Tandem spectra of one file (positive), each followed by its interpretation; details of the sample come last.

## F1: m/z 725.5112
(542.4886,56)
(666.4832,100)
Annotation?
Best ion formula, uncertain: C41H74O8P+. This scan alone may not settle the call. Elutes at 351 s.

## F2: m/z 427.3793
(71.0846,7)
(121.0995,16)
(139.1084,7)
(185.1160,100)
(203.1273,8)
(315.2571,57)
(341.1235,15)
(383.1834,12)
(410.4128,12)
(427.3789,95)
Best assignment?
Composition C26H51O4+; not identified further. This scan alone may not settle the call. Elutes at 332 s.

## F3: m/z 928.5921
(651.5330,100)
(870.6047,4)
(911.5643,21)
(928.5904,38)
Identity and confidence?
Tentatively the lipid PI 40:6 (C49H83O13P, [M+NH4]+). Estimated probability 0.58. Elutes at 349 s.
Annotated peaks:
928.5904 precursor
911.5643 C49H84O13P+ (loss of NH3)

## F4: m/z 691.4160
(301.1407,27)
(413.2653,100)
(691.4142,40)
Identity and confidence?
Best ion formula, uncertain: C40H60NaO8+. This scan alone may not settle the call. Estimated probability 0.89. Elutes at 313 s.
Annotated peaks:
691.4142 precursor
413.2653 C24H38NaO4+
301.1407 C16H22NaO4+

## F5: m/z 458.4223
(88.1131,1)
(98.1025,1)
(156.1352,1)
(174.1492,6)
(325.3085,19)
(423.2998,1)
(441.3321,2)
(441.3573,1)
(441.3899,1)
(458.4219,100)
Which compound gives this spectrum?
Best ion formula, uncertain: C27H56NO4+. This scan alone may not settle the call. Estimated probability 0.69. Elutes at 292 s.
Annotated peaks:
458.4219 precursor
325.3085 C21H41O2+ (loss of C6H15NO2)
174.1492 C9H20NO2+
88.1131 C5H14N+

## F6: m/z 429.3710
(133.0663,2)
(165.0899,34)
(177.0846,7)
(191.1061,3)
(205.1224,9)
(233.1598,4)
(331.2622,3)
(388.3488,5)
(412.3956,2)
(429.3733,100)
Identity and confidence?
Best ion formula, uncertain: C29H49O2+. Estimated probability 0.60. Elutes at 310 s.
Chance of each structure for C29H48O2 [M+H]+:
Cc1c(C)c2c(c(C)c1O)CCC(C)(C=CCC(C)CCCC(C)CCCC(C)C)O2 (0.26)
C=C(C)C(CCC(C)CCCC(C)C)CCC1(C)CCc2c(C)c(O)c(C)c(C)c2O1 (0.03)
Cc1c(C)c2c(c(C)c1O)CCC(C)(CCCC(C)CCCC(C)CCC1CC1C)O2 (0.03)
none of these (0.68)
Annotated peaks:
429.3733 precursor
331.2622 C22H35O2+ (loss of C7H14)
205.1224 C13H17O2+
191.1061 C12H15O2+
165.0899 C10H13O2+

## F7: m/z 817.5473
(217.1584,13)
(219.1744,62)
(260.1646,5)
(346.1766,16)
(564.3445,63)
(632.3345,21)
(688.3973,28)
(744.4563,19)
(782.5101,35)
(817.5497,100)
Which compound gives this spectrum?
Likely formula C48H69N3O7 ([M+NH4]+, ion C48H73N4O7+). Estimated probability 0.74. Elutes at 319 s.
Chance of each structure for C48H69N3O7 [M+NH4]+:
CC(C)(C)c1cc(Cn2c(=O)n(Cc3cc(C(C)(C)C)c(O)c(C(C)(C)C)c3)c(=O)n(C(O)c3cc(C(C)(C)C)c(O)c(C(C)(C)C)c3)c2=O)cc(C(C)(C)C)c1O (in silico) (0.12)
CC(C)(C)c1cc(Cn2c(=O)n(Cc3cc(C(C)(C)C)c(O)c(C(C)(C)C)c3)c(=O)n(Cc3cc(C(C)(C)C)c(O)c(C(C)(C)CO)c3)c2=O)cc(C(C)(C)C)c1O (in silico) (0.04)
none of these (0.84)
Annotated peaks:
817.5497 precursor
782.5101 C48H68N3O6+ (loss of H2O + NH3)
744.4563 C44H62N3O7+ (loss of C4H11N)
688.3973 C40H54N3O7+ (loss of C8H19N)
632.3345 C36H46N3O7+ (loss of C12H27N)
564.3445 C33H46N3O5+
346.1766 C18H24N3O4+
260.1646 C16H22NO2+
219.1744 C15H23O+
217.1584 C15H21O+

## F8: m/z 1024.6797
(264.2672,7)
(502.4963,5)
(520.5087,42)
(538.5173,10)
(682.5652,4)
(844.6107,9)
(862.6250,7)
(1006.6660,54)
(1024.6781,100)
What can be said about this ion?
Tentatively iGb3Cer d18:1/16:0, CCCCCCCCCCCCCC=CC(O)C(COC1OC(CO)C(OC2OC(CO)C(O)C(OC3OC(CO)C(O)C(O)C3O)C2O)C(O)C1O)NC(=O)CCCCCCCCCCCCCCC or a related isomer (C52H97NO18, [M+H]+). Class: Sphingolipids. Estimated probability 0.53. Elutes at 344 s.
Chance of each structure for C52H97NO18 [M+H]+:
CCCCCCCCCCCCCC=CC(O)C(COC1OC(CO)C(OC2OC(CO)C(OC3OC(CO)C(O)C(O)C3O)C(O)C2O)C(O)C1O)NC(=O)CCCCCCCCCCCCCCC (0.27)
iGb3Cer d18:1/16:0, CCCCCCCCCCCCCC=CC(O)C(COC1OC(CO)C(OC2OC(CO)C(O)C(OC3OC(CO)C(O)C(O)C3O)C2O)C(O)C1O)NC(=O)CCCCCCCCCCCCCCC (0.07)
CCCCCCCCCCCCCC=CC(O)C(COC1OC(COC2OC(COC3OC(CO)C(O)C(O)C3O)C(O)C(O)C2O)C(O)C(O)C1O)NC(=O)CCCCCCCCCCCCCCC (0.04)
none of these (0.62)
Annotated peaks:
1024.6781 precursor
1006.6660 C52H96NO17+ (loss of H2O)
862.6250 C46H88NO13+ (loss of C6H10O5)
844.6107 C46H86NO12+ (loss of C6H12O6)
682.5652 C40H76NO7+
502.4963 C34H64NO+
264.2672 C18H34N+

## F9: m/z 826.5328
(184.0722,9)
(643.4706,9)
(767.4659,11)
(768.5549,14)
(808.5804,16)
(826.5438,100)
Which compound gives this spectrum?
Best ion formula, uncertain: C46H78NNaO8P+. This scan alone may not settle the call. Elutes at 351 s.

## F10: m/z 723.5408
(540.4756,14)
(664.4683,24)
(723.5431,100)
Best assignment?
Tentatively the lipid SM 34:2;O2 (C39H77N2O6P, [M+Na]+). Estimated probability 0.56. Elutes at 331 s.
Annotated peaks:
723.5431 precursor
664.4683 C36H68NNaO6P+ (loss of C3H9N)

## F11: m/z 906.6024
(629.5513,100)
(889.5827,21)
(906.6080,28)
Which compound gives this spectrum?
Tentatively the lipid PI 38:3 (C47H85O13P, [M+NH4]+). Estimated probability 0.50. Elutes at 369 s.
Annotated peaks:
906.6080 precursor
889.5827 C47H86O13P+ (loss of NH3)
629.5513 C41H73O4+

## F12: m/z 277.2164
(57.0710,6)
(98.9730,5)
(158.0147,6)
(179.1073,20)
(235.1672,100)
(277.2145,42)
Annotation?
Best ion formula, uncertain: C18H29O2+. This spectrum alone may not be enough to confirm it. Elutes at 319 s.

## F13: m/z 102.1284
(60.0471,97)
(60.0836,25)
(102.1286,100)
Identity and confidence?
Best ion formula, uncertain: C6H16N+. Elutes at 294 s.

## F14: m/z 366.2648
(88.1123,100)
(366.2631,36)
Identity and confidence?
Best ion formula, uncertain: C21H36NO4+. Estimated probability 0.85. Elutes at 322 s.
Annotated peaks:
366.2631 precursor
88.1123 C5H14N+

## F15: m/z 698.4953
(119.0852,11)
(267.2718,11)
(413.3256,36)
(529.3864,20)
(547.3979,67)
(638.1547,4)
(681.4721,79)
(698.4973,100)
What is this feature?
Best ion formula, uncertain: C42H68NO7+. Estimated probability 0.64. Elutes at 351 s.
Chance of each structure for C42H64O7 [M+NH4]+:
CCCCCCCCCCCCCCCCCC(=O)OCC(O)C1OC(c2ccc(C)c(C)c2)OC2COC(c3ccc(C)c(C)c3)OC21 (0.23)
none of these (0.77)
Annotated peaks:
698.4973 precursor
681.4721 C42H65O7+ (loss of NH3)
547.3979 C33H55O6+ (loss of C9H13NO)
529.3864 C33H53O5+ (loss of C9H15NO2)
413.3256 C24H45O5+
119.0852 C9H11+

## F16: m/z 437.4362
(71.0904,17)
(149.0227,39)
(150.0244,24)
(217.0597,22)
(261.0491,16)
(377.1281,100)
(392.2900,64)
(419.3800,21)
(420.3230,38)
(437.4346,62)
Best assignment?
Best ion formula, uncertain: C29H57O2+. Another ion of the same compound would help confirm this. Elutes at 292 s.

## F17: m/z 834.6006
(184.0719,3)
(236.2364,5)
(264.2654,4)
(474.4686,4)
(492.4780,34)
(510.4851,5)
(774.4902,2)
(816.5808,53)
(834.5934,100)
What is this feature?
Tentatively the lipid Hex2Cer 32:1;O2 (C44H83NO13, [M+H]+). Estimated probability 0.57. Elutes at 308 s.
Annotated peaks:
834.5934 precursor
816.5808 C44H82NO12+ (loss of H2O)
510.4851 C32H64NO3+
492.4780 C32H62NO2+
474.4686 C32H60NO+
236.2364 C16H30N+

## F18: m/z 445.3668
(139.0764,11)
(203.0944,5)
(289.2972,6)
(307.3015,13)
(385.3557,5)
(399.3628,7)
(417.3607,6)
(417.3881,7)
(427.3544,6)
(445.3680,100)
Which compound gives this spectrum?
Composition C29H49O3+; not identified further. This scan alone may not settle the call. Estimated probability 0.95. Elutes at 354 s.
Annotated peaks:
445.3680 precursor
427.3544 C29H47O2+ (loss of H2O)
399.3628 C28H47O+ (loss of CH2O2)
307.3015 C21H39O+ (loss of C8H10O2)
139.0764 C8H11O2+

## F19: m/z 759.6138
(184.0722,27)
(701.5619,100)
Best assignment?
Best ion formula, uncertain: C44H85N2NaO4P+. This scan alone may not settle the call. Estimated probability 0.71. Elutes at 323 s.
Annotated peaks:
701.5619 C42H79NaO4P+ (loss of C2H6N2)

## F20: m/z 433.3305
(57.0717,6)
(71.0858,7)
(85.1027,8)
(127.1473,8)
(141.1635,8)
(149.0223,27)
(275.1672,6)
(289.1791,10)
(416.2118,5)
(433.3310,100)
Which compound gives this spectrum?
Likely formula C27H44O4 ([M+H]+, ion C27H45O4+). Class: Benzene and substituted derivatives. Estimated probability 0.98. Elutes at 306 s.
Chance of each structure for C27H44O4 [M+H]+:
2-O-decyl 1-O-nonyl benzene-1,2-dicarboxylate, CCCCCCCCCCOC(=O)c1ccccc1C(=O)OCCCCCCCCC (0.30)
CC(C)CCCCCCCOC(=O)c1ccccc1C(=O)OCCCCCCC(C)C (0.03)
CC(CCCOC(=O)c1ccccc1C(=O)OCCC(C)CC(C)(C)C)CC(C)(C)C (in silico) (0.03)
none of these (0.64)
Annotated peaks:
433.3310 precursor
289.1791 C18H25O3+ (loss of C9H20O)
149.0223 C8H5O3+
141.1635 C10H21+
127.1473 C9H19+
71.0858 C5H11+

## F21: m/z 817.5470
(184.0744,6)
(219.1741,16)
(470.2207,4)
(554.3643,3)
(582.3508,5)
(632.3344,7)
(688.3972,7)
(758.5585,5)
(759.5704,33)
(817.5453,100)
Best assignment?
Best ion formula, uncertain: C48H73N4O7+. Class: Benzene and substituted derivatives. This scan alone may not settle the call. Estimated probability 0.88. Elutes at 351 s.
Chance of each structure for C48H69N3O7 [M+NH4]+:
CC(C)(C)c1cc(Cn2c(=O)n(Cc3cc(C(C)(C)C)c(O)c(C(C)(C)C)c3)c(=O)n(Cc3cc(C(C)(C)C)c(O)c(C(C)(C)CO)c3)c2=O)cc(C(C)(C)C)c1O (in silico) (0.07)
CC(C)(C)c1cc(Cn2c(=O)n(Cc3cc(C(C)(C)C)c(O)c(C(C)(C)C)c3)c(=O)n(Cc3cc(C(C)(C)C)c(O)c(C(C)(C)C)c3O)c2=O)cc(C(C)(C)C)c1O (in silico) (0.05)
none of these (0.88)
Annotated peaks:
817.5453 precursor
688.3972 C40H54N3O7+ (loss of C8H19N)
632.3344 C36H46N3O7+ (loss of C12H27N)
582.3508 C33H48N3O6+
554.3643 C37H48NO3+
219.1741 C15H23O+

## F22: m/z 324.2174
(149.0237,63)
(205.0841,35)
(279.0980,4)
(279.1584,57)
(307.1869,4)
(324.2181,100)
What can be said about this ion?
Composition C18H30NO4+; not identified further. This scan alone may not settle the call. Estimated probability 0.96. Elutes at 307 s.
Annotated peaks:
324.2181 precursor
279.1584 C16H23O4+ (loss of C2H7N)
149.0237 C8H5O3+ (loss of C10H25NO)

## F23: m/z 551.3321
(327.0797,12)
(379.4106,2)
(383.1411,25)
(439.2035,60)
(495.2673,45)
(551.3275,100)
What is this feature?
[M+H]+ of C34H47O4P; best candidate, uncertain: bis(2,4-ditert-butylphenyl) phenyl phosphate, CC(C)(C)c1ccc(OP(=O)(Oc2ccccc2)Oc2ccc(C(C)(C)C)cc2C(C)(C)C)c(C(C)(C)C)c1. Class: Organic phosphoric acids and derivatives. This scan alone may not settle the call. Estimated probability 0.56. Elutes at 342 s.
Chance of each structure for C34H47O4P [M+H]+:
bis(2,4-ditert-butylphenyl) phenyl phosphate, CC(C)(C)c1ccc(OP(=O)(Oc2ccccc2)Oc2ccc(C(C)(C)C)cc2C(C)(C)C)c(C(C)(C)C)c1 (0.56)
none of these (0.44)
Annotated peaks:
551.3275 precursor
495.2673 C30H40O4P+ (loss of C4H8)
439.2035 C26H32O4P+ (loss of C8H16)
383.1411 C22H24O4P+ (loss of C12H24)
327.0797 C18H16O4P+

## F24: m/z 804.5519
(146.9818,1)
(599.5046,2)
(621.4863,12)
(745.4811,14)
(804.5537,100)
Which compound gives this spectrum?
Likely formula C44H80NO8P ([M+Na]+, ion C44H80NNaO8P+). Class: Glycerophospholipids. Estimated probability 0.74. Elutes at 366 s.
Annotated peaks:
804.5537 precursor
745.4811 C41H71NaO8P+ (loss of C3H9N)
146.9818 C2H5NaO4P+

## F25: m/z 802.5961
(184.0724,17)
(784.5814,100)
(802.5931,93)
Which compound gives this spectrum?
Tentatively the lipid PC 36:2;O (C44H84NO9P, [M+H]+). This scan alone may not settle the call. Estimated probability 0.66. Elutes at 315 s.
Annotated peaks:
802.5931 precursor
784.5814 C44H83NO8P+ (loss of H2O)
184.0724 C5H15NO4P+

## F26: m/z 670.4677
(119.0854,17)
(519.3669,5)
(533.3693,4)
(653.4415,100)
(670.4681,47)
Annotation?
Likely formula C40H60O7 ([M+NH4]+, ion C40H64NO7+). Estimated probability 0.79. Elutes at 327 s.
Chance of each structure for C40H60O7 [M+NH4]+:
CCCCCCCCCCCCCCCCCC(=O)OCC(O)C1OC(c2ccc(C)cc2)OC2COC(c3ccc(C)cc3)OC21 (0.30)
CCCCCCCCCCCCCCCCCC(=O)OCC(O)C1OC(c2ccc(C)c(C)c2)OC2COC(c3ccccc3)OC21 (in silico) (0.03)
CCCCCCCCCCCCCCCC(=O)OCC(O)C1OC(c2ccc(CC)cc2)OC2COC(c3ccc(CC)cc3)OC21 (in silico) (0.03)
none of these (0.64)
Annotated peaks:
670.4681 precursor
653.4415 C40H61O7+ (loss of NH3)
519.3669 C31H51O6+ (loss of C9H13NO)
119.0854 C9H11+

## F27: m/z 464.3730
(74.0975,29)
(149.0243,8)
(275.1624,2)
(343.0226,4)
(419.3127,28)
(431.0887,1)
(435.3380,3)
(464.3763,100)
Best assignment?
Best ion formula, uncertain: C28H50NO4+. Estimated probability 0.89. Elutes at 292 s.
Annotated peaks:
464.3763 precursor
419.3127 C26H43O4+ (loss of C2H7N)
149.0243 C8H5O3+
74.0975 C4H12N+

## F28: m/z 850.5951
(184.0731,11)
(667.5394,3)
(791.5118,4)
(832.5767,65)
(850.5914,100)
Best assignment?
Best ion formula, uncertain: C48H85NO9P+. This scan alone may not settle the call. Elutes at 316 s.

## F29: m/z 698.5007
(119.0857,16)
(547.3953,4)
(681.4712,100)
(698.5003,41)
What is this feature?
Best ion formula, uncertain: C42H68NO7+. Estimated probability 0.58. Elutes at 372 s.
Chance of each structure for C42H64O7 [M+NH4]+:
CCCCCCCCCCCCCCCCCC(=O)OCC(O)C1OC(c2ccc(C)c(C)c2)OC2COC(c3ccc(C)c(C)c3)OC21 (0.14)
none of these (0.86)
Annotated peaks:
698.5003 precursor
681.4712 C42H65O7+ (loss of NH3)
119.0857 C9H11+

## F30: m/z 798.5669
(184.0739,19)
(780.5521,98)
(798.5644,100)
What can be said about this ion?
Likely formula C44H80NO9P ([M+H]+, ion C44H81NO9P+). Class: Glycerophospholipids. Estimated probability 0.83. Elutes at 290 s.
Annotated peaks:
798.5644 precursor
780.5521 C44H79NO8P+ (loss of H2O)
184.0739 C5H15NO4P+

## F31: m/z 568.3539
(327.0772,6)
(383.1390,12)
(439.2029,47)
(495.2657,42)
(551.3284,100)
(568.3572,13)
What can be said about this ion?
Likely formula C34H47O4P ([M+NH4]+, ion C34H51NO4P+). Estimated probability 0.90. Elutes at 339 s.
Chance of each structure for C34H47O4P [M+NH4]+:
bis(2,4-ditert-butylphenyl) phenyl phosphate, CC(C)(C)c1ccc(OP(=O)(Oc2ccccc2)Oc2ccc(C(C)(C)C)cc2C(C)(C)C)c(C(C)(C)C)c1 (0.22)
CC(C)(C)c1ccc(OP(=O)(Oc2ccc(C(C)(C)C)cc2)Oc2ccc(C(C)(C)C)cc2C(C)(C)C)cc1 (in silico) (0.12)
none of these (0.66)
Annotated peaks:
568.3572 precursor
551.3284 C34H48O4P+ (loss of NH3)
495.2657 C30H40O4P+ (loss of C4H11N)
439.2029 C26H32O4P+ (loss of C8H19N)
383.1390 C22H24O4P+ (loss of C12H27N)
327.0772 C18H16O4P+

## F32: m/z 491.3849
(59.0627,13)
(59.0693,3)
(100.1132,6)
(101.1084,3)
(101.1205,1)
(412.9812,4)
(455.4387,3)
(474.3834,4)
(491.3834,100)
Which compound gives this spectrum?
Small ions: 101.1084 C5H13N2+, 100.1132 C6H14N+. No confident formula. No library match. Elutes at 302 s.

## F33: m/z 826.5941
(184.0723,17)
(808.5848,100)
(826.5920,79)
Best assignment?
Tentatively the lipid PC 38:4;O (C46H84NO9P, [M+H]+). This scan alone may not settle the call. Estimated probability 0.62. Elutes at 324 s.
Annotated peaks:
826.5920 precursor
808.5848 C46H83NO8P+ (loss of H2O)
184.0723 C5H15NO4P+

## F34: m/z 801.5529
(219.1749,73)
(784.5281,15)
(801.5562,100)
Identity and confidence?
[M+NH4]+ of C48H69N3O6; best candidate, uncertain: Irganox 3114, CC(C)(C)c1cc(Cn2c(=O)n(Cc3cc(C(C)(C)C)c(O)c(C(C)(C)C)c3)c(=O)n(Cc3cc(C(C)(C)C)c(O)c(C(C)(C)C)c3)c2=O)cc(C(C)(C)C)c1O. Class: Benzene and substituted derivatives. Estimated probability 0.65. Elutes at 346 s.
Chance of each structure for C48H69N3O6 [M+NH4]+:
Irganox 3114, CC(C)(C)c1cc(Cn2c(=O)n(Cc3cc(C(C)(C)C)c(O)c(C(C)(C)C)c3)c(=O)n(Cc3cc(C(C)(C)C)c(O)c(C(C)(C)C)c3)c2=O)cc(C(C)(C)C)c1O (0.65)
none of these (0.35)
Annotated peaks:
801.5562 precursor
784.5281 C48H70N3O6+ (loss of NH3)
219.1749 C15H23O+

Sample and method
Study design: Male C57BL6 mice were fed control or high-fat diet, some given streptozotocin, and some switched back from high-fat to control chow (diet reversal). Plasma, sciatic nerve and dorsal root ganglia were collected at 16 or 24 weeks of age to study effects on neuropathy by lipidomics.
Sample: run type: pooled QC
Study: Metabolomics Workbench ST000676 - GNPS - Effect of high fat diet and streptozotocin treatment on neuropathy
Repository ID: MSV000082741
